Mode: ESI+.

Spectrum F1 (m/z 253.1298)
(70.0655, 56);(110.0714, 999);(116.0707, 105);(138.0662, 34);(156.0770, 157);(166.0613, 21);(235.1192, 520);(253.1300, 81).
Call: [M+H]+ of C11H16N4O3; a weak lead is Histidylproline, NC(Cc1c[nH]cn1)C(=O)N1CCCC1C(=O)O or something close to it. Class: Carboxylic acids and derivatives. Elutes at 16 s.
Chance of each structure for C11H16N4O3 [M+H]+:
  0.54 Histidylproline, NC(Cc1c[nH]cn1)C(=O)N1CCCC1C(=O)O
  0.03 Pro-His, O=C(O)C(Cc1cnc[nH]1)NC(=O)C1CCCN1
  0.43 none of these
Fragment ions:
  70.0655 = C4H8N+
  110.0714 = C5H8N3+
  116.0707 = C5H10NO2+
  156.0770 = C6H10N3O2+ (loss of C5H7NO)
  235.1192 = C11H15N4O2+ (loss of H2O)
  253.1300 = C11H17N4O3+ precursor

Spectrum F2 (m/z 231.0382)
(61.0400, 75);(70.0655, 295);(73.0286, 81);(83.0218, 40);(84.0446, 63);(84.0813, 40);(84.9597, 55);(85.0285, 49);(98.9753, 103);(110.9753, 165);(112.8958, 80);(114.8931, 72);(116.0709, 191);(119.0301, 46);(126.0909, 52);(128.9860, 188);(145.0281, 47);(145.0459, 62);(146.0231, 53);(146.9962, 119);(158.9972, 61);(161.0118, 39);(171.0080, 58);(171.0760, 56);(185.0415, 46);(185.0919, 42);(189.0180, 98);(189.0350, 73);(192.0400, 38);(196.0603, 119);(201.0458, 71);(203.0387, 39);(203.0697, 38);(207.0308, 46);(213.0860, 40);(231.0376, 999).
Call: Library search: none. No formula scored well. Small ions: 85.0285 C4H5O2+, 84.0446 C4H6NO+, 73.0286 C3H5O2+. Possible markers: 84.0446 (glutamate or glutamine fragment). Elutes at 15 s.

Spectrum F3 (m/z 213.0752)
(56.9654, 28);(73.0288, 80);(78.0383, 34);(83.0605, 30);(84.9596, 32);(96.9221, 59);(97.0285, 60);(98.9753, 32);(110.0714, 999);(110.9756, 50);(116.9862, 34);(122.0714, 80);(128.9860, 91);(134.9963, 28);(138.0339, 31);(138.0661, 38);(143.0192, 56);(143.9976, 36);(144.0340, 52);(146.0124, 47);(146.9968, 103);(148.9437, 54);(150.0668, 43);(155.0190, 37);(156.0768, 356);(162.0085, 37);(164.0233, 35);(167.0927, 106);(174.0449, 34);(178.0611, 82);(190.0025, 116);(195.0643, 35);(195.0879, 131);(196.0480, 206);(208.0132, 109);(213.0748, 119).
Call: [M+K]+ of C6H14N4O2, probably Arginine, NC(N)=NCCCC(N)C(=O)O. Another ion of the same compound would help confirm this. Elutes at 14 s.
Fragment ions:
  73.0288 = C3H5O2+
  110.0714 = C5H8N3+
  122.0714 = C6H8N3+ (loss of H6KNO2)
  146.0124 = C5H5KN3+ (loss of CH9NO2)
  156.0768 = C6H10N3O2+ (loss of H4KN)
  196.0480 = C6H11KN3O2+ (loss of NH3)
  213.0748 = C6H14KN4O2+ precursor

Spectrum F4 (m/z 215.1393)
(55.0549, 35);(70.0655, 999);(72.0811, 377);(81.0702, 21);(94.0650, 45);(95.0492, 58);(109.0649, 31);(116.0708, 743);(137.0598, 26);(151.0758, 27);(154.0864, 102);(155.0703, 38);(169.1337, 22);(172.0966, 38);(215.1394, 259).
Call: Ion C10H19N2O3+, likely [M+H]+ of C10H18N2O3; structure open. Class: Carboxylic acids and derivatives. Elutes at 23 s.
Chance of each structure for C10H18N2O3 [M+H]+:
  0.11 H-Pro-Val-OH, CC(C)C(NC(=O)C1CCCN1)C(=O)O
  0.89 none of these
Fragment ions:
  70.0655 = C4H8N+
  72.0811 = C4H10N+
  94.0650 = C6H8N+
  95.0492 = C6H7O+
  116.0708 = C5H10NO2+ (loss of C5H9NO)
  154.0864 = C8H12NO2+ (loss of C2H7NO)
  215.1394 = C10H19N2O3+ precursor

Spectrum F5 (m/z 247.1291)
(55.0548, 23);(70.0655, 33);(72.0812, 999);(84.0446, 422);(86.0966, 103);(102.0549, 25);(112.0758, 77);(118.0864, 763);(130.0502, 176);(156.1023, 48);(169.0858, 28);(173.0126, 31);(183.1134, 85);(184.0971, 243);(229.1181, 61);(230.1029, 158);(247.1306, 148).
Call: [M+H]+ of C10H18N2O5; best candidate, uncertain: gamma-glutamylvaline, CC(C)C(NC(=O)CCC(N)C(=O)O)C(=O)O. Class: Carboxylic acids and derivatives. Elutes at 23 s.
Chance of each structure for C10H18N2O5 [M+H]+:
  0.70 gamma-glutamylvaline, CC(C)C(NC(=O)CCC(N)C(=O)O)C(=O)O
  0.04 2-amino-5-[[(1S)-1-carboxybutyl]amino]-5-oxopentanoic acid, CCCC(NC(=O)CCC(N)C(=O)O)C(=O)O
  0.26 none of these
Fragment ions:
  72.0812 = C4H10N+
  84.0446 = C4H6NO+
  86.0966 = C5H12N+
  112.0758 = C6H10NO+
  118.0864 = C5H12NO2+
  130.0502 = C5H8NO3+
  156.1023 = C8H14NO2+ (loss of C2H5NO3)
  183.1134 = C9H15N2O2+ (loss of CH2O2 + H2O)
  184.0971 = C9H14NO3+ (loss of CH5NO2)
  229.1181 = C10H17N2O4+ (loss of H2O)
  230.1029 = C10H16NO5+ (loss of NH3)
  247.1306 = C10H19N2O5+ precursor

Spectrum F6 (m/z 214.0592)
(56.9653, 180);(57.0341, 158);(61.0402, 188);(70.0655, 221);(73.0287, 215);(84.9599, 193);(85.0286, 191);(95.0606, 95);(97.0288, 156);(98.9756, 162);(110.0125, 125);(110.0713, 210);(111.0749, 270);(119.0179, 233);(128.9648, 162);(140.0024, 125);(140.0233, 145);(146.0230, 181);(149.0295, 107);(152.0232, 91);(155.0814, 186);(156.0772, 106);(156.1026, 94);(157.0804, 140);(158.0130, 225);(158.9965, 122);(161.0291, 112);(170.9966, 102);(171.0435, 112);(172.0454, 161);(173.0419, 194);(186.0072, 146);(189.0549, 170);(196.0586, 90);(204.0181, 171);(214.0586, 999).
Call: Ion formula probably C6H13KN3O3+. Another ion of the same compound would help confirm this. Elutes at 16 s.

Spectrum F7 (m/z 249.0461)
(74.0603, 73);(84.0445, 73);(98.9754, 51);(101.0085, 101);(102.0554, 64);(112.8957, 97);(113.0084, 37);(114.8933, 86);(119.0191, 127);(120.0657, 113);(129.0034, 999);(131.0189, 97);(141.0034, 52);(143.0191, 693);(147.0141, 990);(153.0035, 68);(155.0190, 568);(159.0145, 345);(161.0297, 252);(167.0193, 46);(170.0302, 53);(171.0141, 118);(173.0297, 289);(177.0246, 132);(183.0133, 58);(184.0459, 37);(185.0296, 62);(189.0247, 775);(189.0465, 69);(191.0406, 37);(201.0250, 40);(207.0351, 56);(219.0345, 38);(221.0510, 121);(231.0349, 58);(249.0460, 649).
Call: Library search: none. No formula scored well. Mass differences fit CO to 221.0510, C2H4O2 to 189.0247. Elutes at 14 s.

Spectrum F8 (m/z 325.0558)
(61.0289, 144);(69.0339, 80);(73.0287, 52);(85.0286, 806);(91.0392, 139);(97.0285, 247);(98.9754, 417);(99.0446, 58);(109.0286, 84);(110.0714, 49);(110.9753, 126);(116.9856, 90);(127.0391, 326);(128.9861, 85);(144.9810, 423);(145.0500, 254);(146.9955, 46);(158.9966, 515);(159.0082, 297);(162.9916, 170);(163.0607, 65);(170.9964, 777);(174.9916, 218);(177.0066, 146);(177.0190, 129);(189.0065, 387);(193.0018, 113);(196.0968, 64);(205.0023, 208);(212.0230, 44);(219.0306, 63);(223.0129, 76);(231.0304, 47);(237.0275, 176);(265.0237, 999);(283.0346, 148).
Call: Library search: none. No formula scored well. Small ions: 145.0500 C6H9O4+, 127.0391 C6H7O3+, 109.0286 C6H5O2+, 99.0446 C5H7O2+, 97.0285 C5H5O2+, 91.0392 C3H7O3+, 85.0286 C4H5O2+, 73.0287 C3H5O2+, 69.0339 C4H5O+, 61.0289 C2H5O2+. Elutes at 17 s.

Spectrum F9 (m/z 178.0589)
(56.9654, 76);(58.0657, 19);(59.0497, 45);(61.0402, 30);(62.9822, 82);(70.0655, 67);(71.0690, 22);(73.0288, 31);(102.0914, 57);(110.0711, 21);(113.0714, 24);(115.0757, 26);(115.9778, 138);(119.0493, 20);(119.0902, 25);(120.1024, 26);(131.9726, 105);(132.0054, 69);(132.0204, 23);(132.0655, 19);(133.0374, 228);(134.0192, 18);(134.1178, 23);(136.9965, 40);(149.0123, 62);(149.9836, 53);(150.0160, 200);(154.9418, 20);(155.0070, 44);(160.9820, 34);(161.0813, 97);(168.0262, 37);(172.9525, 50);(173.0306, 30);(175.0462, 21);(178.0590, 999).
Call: Ion formula C6H9N3NaO2+; adduct and structure open. This scan alone may not settle the call. Elutes at 15 s.

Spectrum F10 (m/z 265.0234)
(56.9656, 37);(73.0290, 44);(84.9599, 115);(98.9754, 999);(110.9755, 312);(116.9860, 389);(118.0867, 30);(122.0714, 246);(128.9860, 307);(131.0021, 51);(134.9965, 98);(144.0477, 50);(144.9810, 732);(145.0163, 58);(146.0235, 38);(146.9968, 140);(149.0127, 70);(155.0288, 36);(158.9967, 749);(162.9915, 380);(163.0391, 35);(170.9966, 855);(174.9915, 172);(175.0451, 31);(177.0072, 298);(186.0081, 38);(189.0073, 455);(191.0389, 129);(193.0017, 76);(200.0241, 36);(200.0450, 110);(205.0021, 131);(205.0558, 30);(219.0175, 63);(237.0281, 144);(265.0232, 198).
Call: Probably not a sample metabolite as such: calcium adduct ion, CaC7H13O8+. Elutes at 16 s.

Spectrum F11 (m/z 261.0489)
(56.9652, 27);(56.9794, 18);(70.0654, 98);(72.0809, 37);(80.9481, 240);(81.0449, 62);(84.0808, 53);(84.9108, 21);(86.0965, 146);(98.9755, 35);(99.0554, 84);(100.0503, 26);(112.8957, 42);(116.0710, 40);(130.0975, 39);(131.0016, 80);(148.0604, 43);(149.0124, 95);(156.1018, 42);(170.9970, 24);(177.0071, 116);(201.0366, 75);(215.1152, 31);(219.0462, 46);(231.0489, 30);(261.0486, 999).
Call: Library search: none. No formula scored well. Small ions: 148.0604 C5H10NO4+, 100.0503 C3H6N3O+, 99.0554 C4H7N2O+, 81.0449 C4H5N2+, 70.0654 C4H8N+. Possible markers: 70.0654 (proline immonium). Elutes at 16 s.

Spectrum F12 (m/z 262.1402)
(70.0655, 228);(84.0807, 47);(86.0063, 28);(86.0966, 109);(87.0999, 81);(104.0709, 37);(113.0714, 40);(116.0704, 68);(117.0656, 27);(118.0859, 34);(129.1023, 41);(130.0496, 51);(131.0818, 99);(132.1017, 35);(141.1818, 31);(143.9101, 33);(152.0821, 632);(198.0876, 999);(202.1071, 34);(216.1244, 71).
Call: Ion formula probably C10H20N3O5+. Another ion of the same compound would help confirm this. Elutes at 21 s.
Fragment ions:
  70.0655 = C4H8N+
  84.0807 = C5H10N+
  86.0966 = C5H12N+
  116.0704 = C5H10NO2+
  129.1023 = C6H13N2O+
  130.0496 = C5H8NO3+
  131.0818 = C5H11N2O2+
  152.0821 = C7H10N3O+
  198.0876 = C8H12N3O3+ (loss of C2H8O2)

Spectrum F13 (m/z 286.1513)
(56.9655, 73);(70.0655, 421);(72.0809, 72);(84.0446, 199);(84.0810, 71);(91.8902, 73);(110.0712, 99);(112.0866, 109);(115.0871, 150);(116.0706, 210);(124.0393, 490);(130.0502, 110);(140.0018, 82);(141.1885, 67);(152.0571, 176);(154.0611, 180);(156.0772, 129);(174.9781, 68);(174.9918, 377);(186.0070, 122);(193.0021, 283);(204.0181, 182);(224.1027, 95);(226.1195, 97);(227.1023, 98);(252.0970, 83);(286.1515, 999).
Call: Ion C11H20N5O4+, likely [M+H]+ of C11H19N5O4; structure open. Class: Carboxylic acids and derivatives. This scan alone may not settle the call. Elutes at 21 s.
Chance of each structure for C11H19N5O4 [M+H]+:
  0.15 NC(N)=NCCCC(NC(=O)C1CCC(=O)N1)C(=O)O
  0.85 none of these
Fragment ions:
  70.0655 = C4H8N+
  72.0809 = C4H10N+
  84.0446 = C4H6NO+
  84.0810 = C5H10N+
  110.0712 = C5H8N3+
  112.0866 = C5H10N3+
  115.0871 = C5H11N2O+
  116.0706 = C5H10NO2+
  124.0393 = C6H6NO2+
  130.0502 = C5H8NO3+
  152.0571 = C5H6N5O+
  154.0611 = C6H8N3O2+
  156.0772 = C6H10N3O2+
  224.1027 = C10H14N3O3+ (loss of CH6N2O)
  226.1195 = C10H16N3O3+ (loss of CH4N2O)
  227.1023 = C10H15N2O4+ (loss of CH5N3)
  286.1515 = C11H20N5O4+ precursor

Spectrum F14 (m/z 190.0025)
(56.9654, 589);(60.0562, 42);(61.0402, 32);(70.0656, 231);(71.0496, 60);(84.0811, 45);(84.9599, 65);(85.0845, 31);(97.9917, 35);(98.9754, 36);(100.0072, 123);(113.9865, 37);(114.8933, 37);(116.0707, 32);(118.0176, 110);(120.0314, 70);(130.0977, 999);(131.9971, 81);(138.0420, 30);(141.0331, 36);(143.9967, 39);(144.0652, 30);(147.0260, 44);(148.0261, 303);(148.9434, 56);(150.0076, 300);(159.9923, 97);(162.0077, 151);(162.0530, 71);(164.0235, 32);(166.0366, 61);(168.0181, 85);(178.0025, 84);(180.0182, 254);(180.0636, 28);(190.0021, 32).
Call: Probably not a sample metabolite as such: calcium adduct ion, CaC4H8NO5+. This scan alone may not settle the call. Elutes at 14 s.

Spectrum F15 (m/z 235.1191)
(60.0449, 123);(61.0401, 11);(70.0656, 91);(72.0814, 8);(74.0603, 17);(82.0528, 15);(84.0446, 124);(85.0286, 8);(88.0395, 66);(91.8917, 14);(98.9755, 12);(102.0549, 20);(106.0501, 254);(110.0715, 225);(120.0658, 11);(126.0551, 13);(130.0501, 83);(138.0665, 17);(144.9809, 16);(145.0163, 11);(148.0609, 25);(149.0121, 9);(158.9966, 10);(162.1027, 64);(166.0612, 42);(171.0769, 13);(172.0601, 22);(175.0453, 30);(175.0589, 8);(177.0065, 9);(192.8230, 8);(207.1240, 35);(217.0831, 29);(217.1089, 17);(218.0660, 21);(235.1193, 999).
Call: Ion formula C11H15N4O2+; adduct and structure open. Class: Carboxylic acids and derivatives. Elutes at 18 s.
Fragment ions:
  60.0449 = C2H6NO+
  70.0656 = C4H8N+
  74.0603 = C3H8NO+
  84.0446 = C4H6NO+
  88.0395 = C3H6NO2+
  102.0549 = C4H8NO2+
  110.0715 = C5H8N3+
  126.0551 = C6H8NO2+
  138.0665 = C6H8N3O+ (loss of C5H7NO)
  162.1027 = C9H12N3+ (loss of C2H3NO2)
  166.0612 = C7H8N3O2+ (loss of C4H7N)
  207.1240 = C10H15N4O+ (loss of CO)
  217.1089 = C11H13N4O+ (loss of H2O)
  235.1193 = C11H15N4O2+ precursor

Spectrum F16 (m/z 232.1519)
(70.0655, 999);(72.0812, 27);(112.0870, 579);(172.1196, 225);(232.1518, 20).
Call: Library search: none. No formula scored well. Small ions: 172.1196 C6H14N5O+, 112.0870 C5H10N3+. Elutes at 15 s.

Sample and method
Organism: Homo sapiens
Instrument: Q Exactive
Study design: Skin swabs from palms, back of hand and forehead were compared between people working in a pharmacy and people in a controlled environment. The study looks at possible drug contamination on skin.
Run details: material: skin swab
Title: Pharm vs Control Skin study
